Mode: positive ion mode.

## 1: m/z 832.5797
146.9818;45(C2H5NaO4P+) 341.3049;8(C21H41O3+) 489.2378;5(C25H39NaO6P+) 627.5349;17(C41H71O4+) 649.5173;100 773.5097;15(C43H75NaO8P+ (loss of C3H9N))
ID: A weak lead: PC 38:4, C46H84NO8P, [M+Na]+. Estimated probability 0.50. Eluted at 20.6 min.

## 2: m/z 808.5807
146.9819;62(C2H5NaO4P+) 603.5353;34(C39H71O4+) 625.5172;100 626.5228;4 749.5094;58(C41H75NaO8P+ (loss of C3H9N)) 808.5836;32(C44H84NNaO8P+ precursor)
ID: Ion formula C44H84NNaO8P+; adduct and structure open. Likely class: Glycerophospholipids. Estimated probability 0.95. Eluted at 20.8 min.

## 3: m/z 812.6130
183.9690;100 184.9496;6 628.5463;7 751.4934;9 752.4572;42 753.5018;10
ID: Ion formula probably C46H87NO8P+. A better scan would help confirm this. Some main peaks are unassigned, so the spectrum may be mixed. Eluted at 20.9 min.

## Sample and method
Organism or sample type: Homo sapiens
Acquired on: LTQ Velos ETD
Clinical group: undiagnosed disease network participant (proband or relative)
Material: blood plasma
Method: LC-MS/MS lipidomics positive mode
Data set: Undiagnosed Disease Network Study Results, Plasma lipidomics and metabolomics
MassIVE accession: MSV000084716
